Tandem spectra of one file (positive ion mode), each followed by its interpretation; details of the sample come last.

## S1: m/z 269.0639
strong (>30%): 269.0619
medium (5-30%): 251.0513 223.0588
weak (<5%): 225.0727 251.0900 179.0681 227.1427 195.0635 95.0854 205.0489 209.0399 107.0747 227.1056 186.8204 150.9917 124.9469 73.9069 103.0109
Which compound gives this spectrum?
Precursor loses CH2O2 to 223.0588, CH2O2 + H2O to 205.0489, C2H2O3 to 195.0635. Fragments with one fitting formula: 95.0854 C7H11+. No confident formula. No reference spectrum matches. RT = 1.3 min

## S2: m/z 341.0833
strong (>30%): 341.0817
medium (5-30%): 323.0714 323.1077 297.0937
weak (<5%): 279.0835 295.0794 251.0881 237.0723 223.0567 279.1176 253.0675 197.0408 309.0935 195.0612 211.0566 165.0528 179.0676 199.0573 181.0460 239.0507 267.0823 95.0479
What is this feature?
Likely formula C13H18O9 ([M+Na]+, ion C13H18NaO9+). Confidence 0.94. RT = 2.3 min.
Peak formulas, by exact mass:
95.0479 = C6H7O+
179.0676 = C8H12NaO3+
181.0460 = C7H10NaO4+
195.0612 = C8H12NaO4+
197.0408 = C7H10NaO5+
199.0573 = C7H12NaO5+
211.0566 = C8H12NaO5+
223.0567 = C9H12NaO5+
237.0723 = C10H14NaO5+
239.0507 = C9H12NaO6+
251.0881 = C11H16NaO5+
253.0675 = C10H14NaO6+
267.0823 = C11H16NaO6+
279.0835 = C12H16NaO6+
297.0937 = C12H18NaO7+
341.0817 = C13H18NaO9+ (precursor)

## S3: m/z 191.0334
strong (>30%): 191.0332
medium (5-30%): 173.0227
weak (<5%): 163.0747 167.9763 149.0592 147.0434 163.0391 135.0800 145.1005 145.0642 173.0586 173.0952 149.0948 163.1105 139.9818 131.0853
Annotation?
Likely formula C10H6O4 ([M+H]+, ion C10H7O4+). RT = 2.8 min

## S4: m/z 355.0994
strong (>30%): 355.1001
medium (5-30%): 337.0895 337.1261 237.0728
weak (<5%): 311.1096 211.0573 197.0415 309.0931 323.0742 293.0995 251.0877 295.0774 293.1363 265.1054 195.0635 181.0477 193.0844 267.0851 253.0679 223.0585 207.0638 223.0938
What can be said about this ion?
Likely formula C14H20O9 ([M+Na]+, ion C14H20NaO9+). Confidence 0.95. RT = 3.1 min.
Peak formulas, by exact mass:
193.0844 = C11H13O3+
195.0635 = C10H11O4+
197.0415 = C7H10NaO5+
207.0638 = C11H11O4+
211.0573 = C8H12NaO5+
223.0585 = C11H11O5+
223.0938 = C10H16NaO4+
237.0728 = C10H14NaO5+
251.0877 = C11H16NaO5+
253.0679 = C10H14NaO6+
267.0851 = C13H15O6+
295.0774 = C12H16NaO7+
309.0931 = C13H18NaO7+
311.1096 = C13H20NaO7+
355.1001 = C14H20NaO9+ (precursor)

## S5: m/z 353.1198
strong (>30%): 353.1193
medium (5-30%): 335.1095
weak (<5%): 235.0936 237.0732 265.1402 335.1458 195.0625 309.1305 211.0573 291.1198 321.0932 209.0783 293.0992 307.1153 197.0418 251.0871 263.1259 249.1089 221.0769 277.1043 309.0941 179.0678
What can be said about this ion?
Likely formula C15H22O8 ([M+Na]+, ion C15H22NaO8+). Confidence 0.79. RT = 3.7 min.
Peak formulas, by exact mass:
179.0678 = C8H12NaO3+
195.0625 = C8H12NaO4+
197.0418 = C7H10NaO5+
209.0783 = C9H14NaO4+
211.0573 = C8H12NaO5+
221.0769 = C10H14NaO4+
235.0936 = C11H16NaO4+
237.0732 = C10H14NaO5+
249.1089 = C12H18NaO4+
251.0871 = C11H16NaO5+
265.1402 = C13H22NaO4+
277.1043 = C13H18NaO5+
291.1198 = C14H20NaO5+
293.0992 = C13H18NaO6+
309.0941 = C13H18NaO7+
309.1305 = C14H22NaO6+
321.0932 = C14H18NaO7+
335.1095 = C15H20NaO7+
353.1193 = C15H22NaO8+ (precursor)

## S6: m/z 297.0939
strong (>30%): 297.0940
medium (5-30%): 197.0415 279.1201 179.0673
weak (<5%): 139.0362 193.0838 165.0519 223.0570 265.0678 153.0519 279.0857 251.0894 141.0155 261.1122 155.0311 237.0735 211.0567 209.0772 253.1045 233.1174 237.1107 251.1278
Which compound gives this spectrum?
Likely formula C12H18O7 ([M+Na]+, ion C12H18NaO7+). Confidence 0.86. RT = 3.8 min.
Peak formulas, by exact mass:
139.0362 = C5H8NaO3+
141.0155 = C4H6NaO4+
153.0519 = C6H10NaO3+
155.0311 = C5H8NaO4+
165.0519 = C7H10NaO3+
179.0673 = C8H12NaO3+
197.0415 = C7H10NaO5+
209.0772 = C9H14NaO4+
211.0567 = C8H12NaO5+
223.0570 = C9H12NaO5+
253.1045 = C11H18NaO5+
265.0678 = C11H14NaO6+
297.0940 = C12H18NaO7+ (precursor)

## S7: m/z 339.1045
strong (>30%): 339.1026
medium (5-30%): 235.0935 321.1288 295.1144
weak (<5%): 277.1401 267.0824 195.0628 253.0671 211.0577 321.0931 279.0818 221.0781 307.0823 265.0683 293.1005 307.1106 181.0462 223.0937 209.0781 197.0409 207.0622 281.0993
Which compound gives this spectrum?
Likely formula C14H20O8 ([M+Na]+, ion C14H20NaO8+). Confidence 0.80. RT = 3.8 min.
Peak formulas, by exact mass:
181.0462 = C7H10NaO4+
195.0628 = C8H12NaO4+
197.0409 = C7H10NaO5+
207.0622 = C9H12NaO4+
209.0781 = C9H14NaO4+
211.0577 = C8H12NaO5+
221.0781 = C10H14NaO4+
223.0937 = C10H16NaO4+
235.0935 = C11H16NaO4+
253.0671 = C10H14NaO6+
267.0824 = C11H16NaO6+
279.0818 = C12H16NaO6+
281.0993 = C12H18NaO6+
295.1144 = C13H20NaO6+
321.0931 = C14H18NaO7+
339.1026 = C14H20NaO8+ (precursor)

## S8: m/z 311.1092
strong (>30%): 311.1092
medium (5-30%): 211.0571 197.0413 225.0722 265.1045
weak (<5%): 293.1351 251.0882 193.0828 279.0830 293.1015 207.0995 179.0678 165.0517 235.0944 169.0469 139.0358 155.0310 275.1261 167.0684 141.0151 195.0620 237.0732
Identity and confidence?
Ion formula probably C13H20NaO7+. Confidence 0.57. RT = 4.2 min.
Peak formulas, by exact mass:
139.0358 = C5H8NaO3+
141.0151 = C4H6NaO4+
155.0310 = C5H8NaO4+
165.0517 = C7H10NaO3+
169.0469 = C6H10NaO4+
179.0678 = C8H12NaO3+
193.0828 = C9H14NaO3+
195.0620 = C8H12NaO4+
197.0413 = C7H10NaO5+
211.0571 = C8H12NaO5+
225.0722 = C9H14NaO5+
237.0732 = C10H14NaO5+
251.0882 = C11H16NaO5+
265.1045 = C12H18NaO5+
279.0830 = C12H16NaO6+
311.1092 = C13H20NaO7+ (precursor)

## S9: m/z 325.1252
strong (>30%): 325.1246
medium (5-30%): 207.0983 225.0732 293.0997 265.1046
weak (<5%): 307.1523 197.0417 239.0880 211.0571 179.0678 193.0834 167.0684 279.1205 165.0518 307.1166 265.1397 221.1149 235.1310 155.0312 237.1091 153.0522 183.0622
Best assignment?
Precursor loses CH4O to 293.0997, C2H4O2 to 265.1046, C5H8O4 to 193.0834, C6H10O4 to 179.0678. No confident formula. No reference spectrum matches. RT = 4.9 min

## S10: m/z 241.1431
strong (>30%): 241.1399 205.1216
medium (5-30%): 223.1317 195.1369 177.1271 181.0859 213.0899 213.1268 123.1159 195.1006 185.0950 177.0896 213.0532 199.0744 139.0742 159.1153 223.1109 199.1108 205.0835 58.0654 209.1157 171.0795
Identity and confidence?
Precursor loses H2O to 223.1317, 2 H2O to 205.1216, CH2O2 to 195.1369, CH2O2 + H2O to 177.1271. Fragments with one fitting formula: 123.1159 C9H15+. No confident formula. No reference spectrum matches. RT = 5.2 min

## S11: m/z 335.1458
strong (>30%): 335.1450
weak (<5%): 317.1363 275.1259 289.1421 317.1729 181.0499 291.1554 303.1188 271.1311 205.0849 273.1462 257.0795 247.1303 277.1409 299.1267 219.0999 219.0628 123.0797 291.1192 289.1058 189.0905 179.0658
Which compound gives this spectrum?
Ion formula probably C16H24NaO6+. RT = 5.2 min

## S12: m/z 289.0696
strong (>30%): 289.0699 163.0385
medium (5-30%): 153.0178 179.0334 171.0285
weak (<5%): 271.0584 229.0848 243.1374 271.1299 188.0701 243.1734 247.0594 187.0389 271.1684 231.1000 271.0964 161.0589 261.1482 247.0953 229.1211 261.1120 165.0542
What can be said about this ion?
[M+H]+ of C15H12O6; probably Eriodictyol, O=C1CC(c2ccc(O)c(O)c2)Oc2cc(O)cc(O)c21 or a near isomer. Class: Linear 1,3-diarylpropanoids. Confidence 0.86. RT = 5.3 min.
Peak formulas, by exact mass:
153.0178 = C7H5O4+
163.0385 = C9H7O3+
171.0285 = C7H7O5+
179.0334 = C9H7O4+
271.0584 = C15H11O5+
289.0699 = C15H13O6+ (precursor)
Chance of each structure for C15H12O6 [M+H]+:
Eriodictyol, O=C1CC(c2ccc(O)c(O)c2)Oc2cc(O)cc(O)c21 0.45
2',3,4,4',6'-pentahydroxychalcone, O=C(C=Cc1ccc(O)c(O)c1)c1c(O)cc(O)cc1O 0.22
none of these 0.33

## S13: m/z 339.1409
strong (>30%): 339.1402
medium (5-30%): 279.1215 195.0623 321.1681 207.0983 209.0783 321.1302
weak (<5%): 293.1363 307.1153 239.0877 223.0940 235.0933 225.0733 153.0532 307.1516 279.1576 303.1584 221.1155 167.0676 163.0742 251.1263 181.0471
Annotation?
Precursor loses H2O to 321.1302, CH4O to 307.1153, CH2O2 to 293.1363, C5H8O4 to 207.0983. No confident formula. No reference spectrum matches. RT = 5.5 min

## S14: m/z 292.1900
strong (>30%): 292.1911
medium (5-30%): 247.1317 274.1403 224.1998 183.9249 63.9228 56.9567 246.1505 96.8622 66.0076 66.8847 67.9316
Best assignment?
Likely formula C17H25NO3 ([M+H]+, ion C17H26NO3+). RT = 6.1 min

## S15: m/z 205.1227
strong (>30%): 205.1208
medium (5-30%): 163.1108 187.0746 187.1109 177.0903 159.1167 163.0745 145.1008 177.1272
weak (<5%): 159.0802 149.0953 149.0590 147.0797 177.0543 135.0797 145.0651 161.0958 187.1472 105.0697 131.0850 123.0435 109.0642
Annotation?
Precursor loses H2O to 187.1109, C2H4 to 177.0903, CH2O2 to 159.1167, C2H4O2 to 145.1008. Fragments with one fitting formula: 163.1108 C11H15O+, 159.1167 C12H15+, 149.0953 C10H13O+, 145.1008 C11H13+, 135.0797 C9H11O+, 131.0850 C10H11+, 123.0435 C7H7O2+, 109.0642 C7H9O+, 105.0697 C8H9+. No confident formula. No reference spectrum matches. RT = 6.2 min

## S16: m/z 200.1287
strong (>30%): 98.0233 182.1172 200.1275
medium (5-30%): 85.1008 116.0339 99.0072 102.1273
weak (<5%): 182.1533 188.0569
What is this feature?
Precursor loses H2O to 182.1172. Fragments with one fitting formula: 116.0339 C4H6NO3+, 102.1273 C6H16N+, 99.0072 C4H3O3+, 98.0233 C4H4NO2+, 85.1008 C6H13+. No confident formula. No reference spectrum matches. RT = 6.4 min

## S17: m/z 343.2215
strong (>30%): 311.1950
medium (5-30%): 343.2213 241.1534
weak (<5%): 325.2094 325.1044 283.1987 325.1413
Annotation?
Ion formula probably C17H31N2O5+. Confidence 0.79. RT = 6.6 min.
Peak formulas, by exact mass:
241.1534 = C12H21N2O3+
311.1950 = C16H27N2O4+
343.2213 = C17H31N2O5+ (precursor)

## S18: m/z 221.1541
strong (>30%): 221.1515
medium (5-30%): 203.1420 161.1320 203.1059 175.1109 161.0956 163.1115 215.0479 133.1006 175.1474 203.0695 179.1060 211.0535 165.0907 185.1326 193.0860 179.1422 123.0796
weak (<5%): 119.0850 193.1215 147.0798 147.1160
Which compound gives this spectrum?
Precursor loses C3H6 to 179.1060, CH2O2 to 175.1474, C2H6O to 175.1109, C2H4O2 to 161.1320. Fragments with one fitting formula: 165.0907 C10H13O2+, 163.1115 C11H15O+, 161.1320 C12H17+, 147.1160 C11H15+, 133.1006 C10H13+, 123.0796 C8H11O+, 119.0850 C9H11+. No confident formula. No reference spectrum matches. RT = 6.6 min

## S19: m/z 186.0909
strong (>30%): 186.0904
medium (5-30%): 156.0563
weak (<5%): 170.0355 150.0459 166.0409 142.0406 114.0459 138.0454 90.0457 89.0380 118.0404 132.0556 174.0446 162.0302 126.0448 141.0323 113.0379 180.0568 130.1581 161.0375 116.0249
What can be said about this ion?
Ion formula probably C12H12NO+. Confidence 0.52. RT = 7.0 min.
Peak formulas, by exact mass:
89.0380 = C7H5+
90.0457 = C7H6+•
113.0379 = C9H5+
114.0459 = C9H6+•
118.0404 = C8H6O+•
132.0556 = C9H8O+•
138.0454 = C11H6+•
142.0406 = C10H6O+•
156.0563 = C11H8O+•
186.0904 = C12H12NO+ (precursor)

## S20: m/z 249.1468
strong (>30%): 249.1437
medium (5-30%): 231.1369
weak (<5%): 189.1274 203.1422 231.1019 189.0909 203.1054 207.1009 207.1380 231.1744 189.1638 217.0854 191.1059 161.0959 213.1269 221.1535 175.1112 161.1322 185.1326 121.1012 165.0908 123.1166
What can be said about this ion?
Precursor loses H2O to 231.1369, C3H6 to 207.1009, CH2O2 to 203.1422, C2H6O to 203.1054. Fragments with one fitting formula: 165.0908 C10H13O2+, 161.1322 C12H17+, 123.1166 C9H15+. No confident formula. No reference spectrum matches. RT = 7.0 min

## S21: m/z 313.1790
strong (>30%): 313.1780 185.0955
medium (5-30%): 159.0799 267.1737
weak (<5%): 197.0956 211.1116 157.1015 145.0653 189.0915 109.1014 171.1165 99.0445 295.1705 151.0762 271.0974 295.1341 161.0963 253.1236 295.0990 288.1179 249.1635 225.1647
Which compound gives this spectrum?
Likely formula C20H24O3 ([M+H]+, ion C20H25O3+). Class: Prenol lipids. Confidence 0.78. RT = 7.0 min.
Peak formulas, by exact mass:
157.1015 = C12H13+
159.0799 = C11H11O+
185.0955 = C13H13O+
197.0956 = C14H13O+
211.1116 = C15H15O+
267.1737 = C19H23O+
313.1780 = C20H25O3+ (precursor)
Chance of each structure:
C=C(C)c1ccc2c(c1)C(=O)CC1C(C)(C(=O)O)CCCC21C as [M+H]+ (in silico) 0.09
C=C(CO)c1ccc2c(c1)C(O)CC1C(C)(C(=O)O)CCCC21C as [M+H-H2O]+ 0.09
C=Cc1c(C)ccc2c1C(=O)CC1C(C)(C(=O)O)CCCC21C as [M+H]+ (in silico) 0.03
none of these 0.79

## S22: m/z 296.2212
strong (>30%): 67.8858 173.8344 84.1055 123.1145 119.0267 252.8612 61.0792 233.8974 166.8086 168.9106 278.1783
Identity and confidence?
Ion formula probably C17H30NO3+. Another ion of the same compound would help confirm this. RT = 7.0 min

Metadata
Source given for the study: environmental samples
Instrument: LTQ Orbitrap Elite
Study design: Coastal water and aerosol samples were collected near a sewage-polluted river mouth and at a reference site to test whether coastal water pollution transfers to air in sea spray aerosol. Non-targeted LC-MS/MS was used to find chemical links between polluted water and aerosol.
Sample: material: sea spray aerosol on filter
Data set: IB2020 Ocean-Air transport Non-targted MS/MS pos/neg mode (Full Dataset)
